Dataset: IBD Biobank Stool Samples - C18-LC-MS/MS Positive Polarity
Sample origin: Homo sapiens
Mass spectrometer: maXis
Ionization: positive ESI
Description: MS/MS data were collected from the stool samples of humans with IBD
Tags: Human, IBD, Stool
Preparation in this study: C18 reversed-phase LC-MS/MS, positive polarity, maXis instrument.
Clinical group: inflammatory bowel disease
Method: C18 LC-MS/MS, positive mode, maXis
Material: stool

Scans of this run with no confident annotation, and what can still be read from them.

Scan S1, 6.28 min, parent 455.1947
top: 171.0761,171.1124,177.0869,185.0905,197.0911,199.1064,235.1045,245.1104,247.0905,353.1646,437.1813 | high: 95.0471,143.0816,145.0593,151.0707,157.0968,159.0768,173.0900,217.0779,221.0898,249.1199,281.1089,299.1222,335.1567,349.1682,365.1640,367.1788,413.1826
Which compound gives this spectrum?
Tentative formulas, best first: C20H31N4O6S+ (score 0.17, explains 100%). Losses from the precursor: H2O to 437.1813, C2H2O to 413.1826. Low-mass fragments fit 145.0593 C5H9N2O3+.

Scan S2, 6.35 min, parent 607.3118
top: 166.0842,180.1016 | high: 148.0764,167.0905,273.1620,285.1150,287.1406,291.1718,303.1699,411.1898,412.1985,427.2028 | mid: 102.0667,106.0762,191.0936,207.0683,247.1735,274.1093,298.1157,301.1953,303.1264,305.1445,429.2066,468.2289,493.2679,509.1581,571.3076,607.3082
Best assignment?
Best ion formula, uncertain: C33H43N4O7+. Class: Tetrapyrroles and derivatives. This scan alone may not settle the call. Estimated probability 0.84.
Assigned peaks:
607.3082 = C33H43N4O7+ precursor
493.2679 = C29H37N2O5+
468.2289 = C31H32O4+•
412.1985 = C26H26N3O2+
411.1898 = C23H27N2O5+
305.1445 = C11H21N4O6+
303.1699 = C17H23N2O3+
303.1264 = C11H19N4O6+
301.1953 = C23H25+
298.1157 = C16H16N3O3+
291.1718 = C21H23O+
287.1406 = C21H19O+
285.1150 = C20H15NO+•
273.1620 = C21H21+
247.1735 = C10H23N4O3+
191.0936 = C11H13NO2+•
180.1016 = C10H14NO2+
106.0762 = C8H10+•

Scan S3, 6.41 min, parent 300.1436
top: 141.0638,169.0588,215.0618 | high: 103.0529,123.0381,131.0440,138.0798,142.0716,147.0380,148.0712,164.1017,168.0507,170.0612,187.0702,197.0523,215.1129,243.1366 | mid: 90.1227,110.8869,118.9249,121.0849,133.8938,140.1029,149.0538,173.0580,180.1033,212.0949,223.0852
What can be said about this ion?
Low-mass fragments fit 121.0849 C5H13O3+.
